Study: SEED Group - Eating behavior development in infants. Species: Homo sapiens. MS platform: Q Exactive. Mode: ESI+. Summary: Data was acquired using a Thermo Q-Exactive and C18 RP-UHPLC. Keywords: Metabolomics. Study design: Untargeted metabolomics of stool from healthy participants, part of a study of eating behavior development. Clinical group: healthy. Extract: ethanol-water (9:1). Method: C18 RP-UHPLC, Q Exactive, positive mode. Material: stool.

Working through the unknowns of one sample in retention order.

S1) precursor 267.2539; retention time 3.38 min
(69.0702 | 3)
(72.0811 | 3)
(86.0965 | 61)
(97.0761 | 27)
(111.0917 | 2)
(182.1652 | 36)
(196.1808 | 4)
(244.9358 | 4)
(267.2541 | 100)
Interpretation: C15H31N4+; most likely C15H30N4 as [M+H]+. No structure assigned. Estimated probability 0.76.
Fragment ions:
- m/z 267.2541 C15H31N4+ precursor
- m/z 196.1808 C11H22N3+ (C4H9N lost)
- m/z 182.1652 C10H20N3+ (C5H11N lost)
- m/z 97.0761 C5H9N2+
- m/z 86.0965 C5H12N+
- m/z 72.0811 C4H10N+
- m/z 69.0702 C5H9+

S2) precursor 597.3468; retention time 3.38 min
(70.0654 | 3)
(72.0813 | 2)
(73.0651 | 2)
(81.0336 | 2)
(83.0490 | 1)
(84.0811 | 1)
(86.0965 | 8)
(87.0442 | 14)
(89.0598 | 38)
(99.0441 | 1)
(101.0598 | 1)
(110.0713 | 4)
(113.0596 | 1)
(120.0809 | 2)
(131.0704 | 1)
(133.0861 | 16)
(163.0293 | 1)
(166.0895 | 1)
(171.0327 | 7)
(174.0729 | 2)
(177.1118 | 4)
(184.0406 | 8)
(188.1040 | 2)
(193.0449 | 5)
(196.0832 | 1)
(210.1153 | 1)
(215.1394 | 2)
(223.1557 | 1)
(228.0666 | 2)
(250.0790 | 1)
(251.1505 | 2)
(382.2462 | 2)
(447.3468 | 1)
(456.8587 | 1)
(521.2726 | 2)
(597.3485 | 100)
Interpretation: Small ions: 120.0809 C8H10N+, 110.0713 C5H8N3+, 89.0598 C4H9O2+, 87.0442 C4H7O2+, 86.0965 C5H12N+, 73.0651 C4H9O+, 70.0654 C4H8N+. Often a marker: 89.0598 (polyethylene glycol unit), 86.0965 (leucine or isoleucine immonium); isomers are possible.

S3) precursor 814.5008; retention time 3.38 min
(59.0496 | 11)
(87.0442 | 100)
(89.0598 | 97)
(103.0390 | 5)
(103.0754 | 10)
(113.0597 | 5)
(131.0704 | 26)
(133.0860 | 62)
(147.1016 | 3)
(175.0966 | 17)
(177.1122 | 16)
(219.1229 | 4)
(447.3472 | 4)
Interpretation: C35H76NO19+; most likely C35H72O19 as [M+NH4]+. No structure assigned. A better scan would help confirm this. Estimated probability 0.84.
Ranked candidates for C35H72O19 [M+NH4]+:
- 6% OCCOCCOCCOCCOCCOCCOCCOCCOCCOCCOCCOCCOCCOCCOCCOCCOCC(O)CO (in silico)
- 4% OCCOCCOCCOCCOCC(COCCOCCOCCO)(COCCOCCOCCOCCO)COCCOCCOCCOCCO
- 90% not listed
Fragment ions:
- m/z 447.3472 C28H47O4+
- m/z 219.1229 C10H19O5+
- m/z 177.1122 C8H17O4+
- m/z 175.0966 C8H15O4+
- m/z 131.0704 C6H11O3+
- m/z 113.0597 C6H9O2+
- m/z 103.0754 C5H11O2+
- m/z 103.0390 C4H7O3+
- m/z 89.0598 C4H9O2+
- m/z 87.0442 C4H7O2+
- m/z 59.0496 C3H7O+
